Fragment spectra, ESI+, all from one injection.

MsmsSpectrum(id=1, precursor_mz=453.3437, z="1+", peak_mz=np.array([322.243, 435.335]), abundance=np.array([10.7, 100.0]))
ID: Tentatively O=C1CCCCCNC(=O)CCCCCNC(=O)CCCCCNC(=O)CCCCCN1 (C24H44N4O4, [M+H]+). This scan alone may not settle the call. Confidence 0.60. Elutes at 218 s.
Peak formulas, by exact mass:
  435.335: C24H43N4O3+ (loss of H2O)
Possible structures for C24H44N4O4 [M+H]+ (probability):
  O=C1CCCCCNC(=O)CCCCCNC(=O)CCCCCNC(=O)CCCCCN1, p=60%
  other, p=40%

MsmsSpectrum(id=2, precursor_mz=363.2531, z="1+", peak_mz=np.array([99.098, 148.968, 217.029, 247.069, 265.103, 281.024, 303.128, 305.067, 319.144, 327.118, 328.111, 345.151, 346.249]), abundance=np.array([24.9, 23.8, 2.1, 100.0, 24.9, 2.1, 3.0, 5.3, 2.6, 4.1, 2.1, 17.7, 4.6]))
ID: Ion formula probably C22H35O4+. This scan alone may not settle the call. Some main peaks are unassigned, so the spectrum may be mixed. Elutes at 239 s.

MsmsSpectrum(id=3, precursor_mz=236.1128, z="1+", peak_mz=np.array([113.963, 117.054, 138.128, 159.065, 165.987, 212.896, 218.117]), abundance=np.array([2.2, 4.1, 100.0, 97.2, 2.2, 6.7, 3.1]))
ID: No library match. Tentative formulas, best first: C9H18NO6+ 0.18. Elutes at 243 s.

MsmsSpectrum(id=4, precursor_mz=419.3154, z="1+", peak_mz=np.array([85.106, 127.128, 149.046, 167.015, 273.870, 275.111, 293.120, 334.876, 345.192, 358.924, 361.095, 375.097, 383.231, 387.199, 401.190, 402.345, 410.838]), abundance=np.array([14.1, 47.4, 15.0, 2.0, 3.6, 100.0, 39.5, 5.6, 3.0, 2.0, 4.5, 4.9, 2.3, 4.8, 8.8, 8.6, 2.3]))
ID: Ion formula probably C26H43O4+. This scan alone may not settle the call. Some main peaks are unassigned, so the spectrum may be mixed. Elutes at 275 s.

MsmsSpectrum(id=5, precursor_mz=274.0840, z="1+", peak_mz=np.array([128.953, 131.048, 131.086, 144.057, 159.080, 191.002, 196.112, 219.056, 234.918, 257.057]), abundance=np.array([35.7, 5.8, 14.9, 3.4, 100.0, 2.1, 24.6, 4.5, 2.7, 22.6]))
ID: Ion formula probably C11H17NO5P+. Confidence 0.50. Elutes at 278 s.
Peak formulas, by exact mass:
  131.048: C9H7O+
  131.086: C10H11+
  257.057: C11H14O5P+ (loss of NH3)

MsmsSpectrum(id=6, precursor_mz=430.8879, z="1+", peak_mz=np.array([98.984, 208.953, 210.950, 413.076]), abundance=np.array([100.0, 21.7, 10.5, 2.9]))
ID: Likely inorganic or metal-containing ion. Confidence 0.80. Elutes at 271 s.

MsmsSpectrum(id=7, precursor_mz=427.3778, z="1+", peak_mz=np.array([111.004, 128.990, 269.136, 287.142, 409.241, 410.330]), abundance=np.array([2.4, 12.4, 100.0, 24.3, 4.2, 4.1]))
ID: Ion formula C26H51O4+; adduct and structure open. This scan alone may not settle the call. Some main peaks are unassigned, so the spectrum may be mixed. Elutes at 273 s.

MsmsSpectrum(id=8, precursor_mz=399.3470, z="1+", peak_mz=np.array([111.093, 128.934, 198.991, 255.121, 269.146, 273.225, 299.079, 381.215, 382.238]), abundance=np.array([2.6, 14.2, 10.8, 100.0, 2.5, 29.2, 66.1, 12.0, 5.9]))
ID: Ion formula C24H47O4+; adduct and structure open. This scan alone may not settle the call. Some main peaks are unassigned, so the spectrum may be mixed. Elutes at 256 s.

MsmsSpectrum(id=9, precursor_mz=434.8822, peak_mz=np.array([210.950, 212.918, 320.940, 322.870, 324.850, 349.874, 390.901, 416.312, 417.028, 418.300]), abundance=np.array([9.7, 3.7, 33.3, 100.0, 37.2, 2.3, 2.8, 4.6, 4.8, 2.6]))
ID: Likely inorganic or metal-containing ion. Confidence 0.65. Elutes at 260 s.

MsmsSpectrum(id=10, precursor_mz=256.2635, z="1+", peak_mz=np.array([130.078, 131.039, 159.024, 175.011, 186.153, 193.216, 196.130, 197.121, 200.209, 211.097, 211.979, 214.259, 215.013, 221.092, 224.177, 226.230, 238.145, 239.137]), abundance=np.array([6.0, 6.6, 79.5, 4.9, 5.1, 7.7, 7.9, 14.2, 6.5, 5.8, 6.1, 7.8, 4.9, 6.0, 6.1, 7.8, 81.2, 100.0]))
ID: Ion formula probably C16H34NO+. This scan alone may not settle the call. Some main peaks are unassigned, so the spectrum may be mixed. Elutes at 257 s.

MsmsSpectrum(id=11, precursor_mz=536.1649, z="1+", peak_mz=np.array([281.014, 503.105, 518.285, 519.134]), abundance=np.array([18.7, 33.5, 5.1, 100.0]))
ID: Likely siloxane background ion. This scan alone may not settle the call. Confidence 0.93. Elutes at 251 s.

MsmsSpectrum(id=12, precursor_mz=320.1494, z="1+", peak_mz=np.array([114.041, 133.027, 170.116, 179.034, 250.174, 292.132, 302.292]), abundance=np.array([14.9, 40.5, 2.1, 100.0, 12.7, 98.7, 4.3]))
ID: Ion formula probably C17H22NO5+. Elutes at 265 s.

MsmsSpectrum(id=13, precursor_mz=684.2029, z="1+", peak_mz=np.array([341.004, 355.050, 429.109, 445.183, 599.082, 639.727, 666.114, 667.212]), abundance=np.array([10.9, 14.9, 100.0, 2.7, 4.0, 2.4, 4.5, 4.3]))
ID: Likely siloxane background ion. This scan alone may not settle the call. Confidence 0.93. Elutes at 259 s.

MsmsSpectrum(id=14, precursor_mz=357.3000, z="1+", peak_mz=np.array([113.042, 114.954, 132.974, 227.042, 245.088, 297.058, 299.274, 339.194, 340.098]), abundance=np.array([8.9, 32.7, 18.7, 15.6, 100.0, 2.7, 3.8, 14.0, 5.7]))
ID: Ion formula C21H41O4+; adduct and structure open. This scan alone may not settle the call. Some main peaks are unassigned, so the spectrum may be mixed. Elutes at 264 s.

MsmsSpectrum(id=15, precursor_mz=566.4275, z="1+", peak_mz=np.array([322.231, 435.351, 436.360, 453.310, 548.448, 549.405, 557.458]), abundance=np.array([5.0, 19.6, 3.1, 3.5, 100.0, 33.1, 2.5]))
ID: Ion formula probably C30H56N5O5+. This scan alone may not settle the call. Some main peaks are unassigned, so the spectrum may be mixed. Elutes at 221 s.

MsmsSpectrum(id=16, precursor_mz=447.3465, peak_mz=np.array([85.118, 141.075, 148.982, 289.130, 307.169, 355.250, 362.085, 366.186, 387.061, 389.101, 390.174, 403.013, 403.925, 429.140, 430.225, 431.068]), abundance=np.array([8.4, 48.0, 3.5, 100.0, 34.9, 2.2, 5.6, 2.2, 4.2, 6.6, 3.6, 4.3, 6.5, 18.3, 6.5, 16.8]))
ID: Ion formula probably C28H47O4+. This scan alone may not settle the call. Some main peaks are unassigned, so the spectrum may be mixed. Elutes at 271 s.

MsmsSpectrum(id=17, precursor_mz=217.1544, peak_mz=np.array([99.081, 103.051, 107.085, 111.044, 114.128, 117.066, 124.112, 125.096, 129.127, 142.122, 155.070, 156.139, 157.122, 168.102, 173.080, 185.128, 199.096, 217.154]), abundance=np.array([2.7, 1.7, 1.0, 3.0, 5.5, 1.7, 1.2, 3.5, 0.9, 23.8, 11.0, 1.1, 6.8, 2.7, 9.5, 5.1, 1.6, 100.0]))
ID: Ion formula probably C10H21N2O3+. Confidence 0.69. Elutes at 280 s.
Peak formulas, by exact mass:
  99.081: C6H11O+
  103.051: C3H7N2O2+
  107.085: C8H11+
  111.044: C6H7O2+
  114.128: C7H16N+
  117.066: C4H9N2O2+
  124.112: C8H14N+ (loss of C2H7NO3)
  125.096: C8H13O+ (loss of C2H8N2O2)
  142.122: C8H16NO+ (loss of C2H5NO2)
  156.139: C9H18NO+ (loss of CH3NO2)
  157.122: C9H17O2+ (loss of CH4N2O)
  168.102: C9H14NO2+ (loss of CH7NO)
  185.128: C9H17N2O2+ (loss of CH4O)
  217.154: C10H21N2O3+ precursor

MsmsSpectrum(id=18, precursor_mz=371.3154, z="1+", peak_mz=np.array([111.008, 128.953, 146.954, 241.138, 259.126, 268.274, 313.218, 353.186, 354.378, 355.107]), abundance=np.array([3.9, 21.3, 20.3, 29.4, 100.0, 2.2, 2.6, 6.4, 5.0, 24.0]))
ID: Ion formula C22H43O4+; adduct and structure open. This scan alone may not settle the call. Some main peaks are unassigned, so the spectrum may be mixed. Elutes at 276 s.

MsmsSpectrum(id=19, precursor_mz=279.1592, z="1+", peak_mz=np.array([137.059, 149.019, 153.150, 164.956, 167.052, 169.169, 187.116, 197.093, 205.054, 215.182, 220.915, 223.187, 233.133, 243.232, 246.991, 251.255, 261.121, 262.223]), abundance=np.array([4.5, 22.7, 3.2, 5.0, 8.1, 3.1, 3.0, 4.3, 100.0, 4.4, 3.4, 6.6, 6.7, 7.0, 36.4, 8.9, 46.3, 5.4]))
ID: Ion formula probably C16H23O4+. This scan alone may not settle the call. Some main peaks are unassigned, so the spectrum may be mixed. Elutes at 238 s.

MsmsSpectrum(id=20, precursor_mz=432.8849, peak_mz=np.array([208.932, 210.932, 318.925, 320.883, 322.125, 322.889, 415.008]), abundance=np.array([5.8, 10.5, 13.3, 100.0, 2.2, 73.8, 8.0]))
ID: Likely inorganic or metal-containing ion. This scan alone may not settle the call. Confidence 0.78. Elutes at 277 s.

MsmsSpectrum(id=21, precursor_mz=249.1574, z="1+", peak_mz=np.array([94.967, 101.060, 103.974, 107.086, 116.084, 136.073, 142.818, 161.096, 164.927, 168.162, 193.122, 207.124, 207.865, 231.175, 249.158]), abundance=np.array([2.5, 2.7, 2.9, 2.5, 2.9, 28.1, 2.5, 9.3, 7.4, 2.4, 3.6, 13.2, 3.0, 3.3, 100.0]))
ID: Ion formula C12H22N2NaO2+; adduct and structure open. This scan alone may not settle the call. Confidence 0.96. Elutes at 222 s.
Peak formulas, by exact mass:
  101.060: C5H9O2+
  107.086: C8H11+
  136.073: C6H11NNaO+
  161.096: C11H13O+ (loss of CH9N2NaO)
  193.122: C12H17O2+ (loss of H5N2Na)
  249.158: C12H22N2NaO2+ precursor

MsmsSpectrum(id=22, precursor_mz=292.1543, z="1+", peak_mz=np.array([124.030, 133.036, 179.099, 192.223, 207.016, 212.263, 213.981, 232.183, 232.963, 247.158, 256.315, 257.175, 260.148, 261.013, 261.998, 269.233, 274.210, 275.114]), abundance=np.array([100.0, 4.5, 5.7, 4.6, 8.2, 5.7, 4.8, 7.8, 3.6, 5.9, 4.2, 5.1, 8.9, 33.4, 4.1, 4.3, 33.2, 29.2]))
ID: Ion formula probably C16H22NO4+. Confidence 0.66. Elutes at 282 s.

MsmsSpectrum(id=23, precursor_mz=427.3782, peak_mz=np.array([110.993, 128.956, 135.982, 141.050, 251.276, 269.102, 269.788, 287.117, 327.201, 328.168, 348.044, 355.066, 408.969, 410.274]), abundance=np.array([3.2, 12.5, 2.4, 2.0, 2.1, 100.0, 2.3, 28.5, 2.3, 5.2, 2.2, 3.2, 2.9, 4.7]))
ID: Ion formula C26H51O4+; adduct and structure open. This scan alone may not settle the call. Some main peaks are unassigned, so the spectrum may be mixed. Elutes at 216 s.

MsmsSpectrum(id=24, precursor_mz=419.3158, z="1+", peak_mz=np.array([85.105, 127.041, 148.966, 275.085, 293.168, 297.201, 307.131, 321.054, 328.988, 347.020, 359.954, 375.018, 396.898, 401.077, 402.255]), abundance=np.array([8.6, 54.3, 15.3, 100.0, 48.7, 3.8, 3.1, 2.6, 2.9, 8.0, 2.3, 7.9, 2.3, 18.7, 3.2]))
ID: Ion formula probably C26H43O4+. Some main peaks are unassigned, so the spectrum may be mixed. Elutes at 215 s.

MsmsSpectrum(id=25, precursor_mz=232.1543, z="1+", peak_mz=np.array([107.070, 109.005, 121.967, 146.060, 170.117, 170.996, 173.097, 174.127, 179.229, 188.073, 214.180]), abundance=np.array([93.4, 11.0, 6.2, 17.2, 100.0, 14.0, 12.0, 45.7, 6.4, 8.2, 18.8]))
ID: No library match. No formula scored well. Low-mass fragments fit 107.070 C4H11O3+. Elutes at 267 s.

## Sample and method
Organism: Homo sapiens
MS platform: LTQ Orbitrap Velos
Preparation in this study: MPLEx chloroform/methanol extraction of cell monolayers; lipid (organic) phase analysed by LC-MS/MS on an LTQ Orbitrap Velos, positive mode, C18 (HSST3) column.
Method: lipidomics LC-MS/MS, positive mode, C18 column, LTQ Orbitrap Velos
Treatment: mock infection
Extract: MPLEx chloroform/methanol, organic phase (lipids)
Material: cultured lung cells, lipid extract
Strain: Calu-3
Time: 7 h
Project: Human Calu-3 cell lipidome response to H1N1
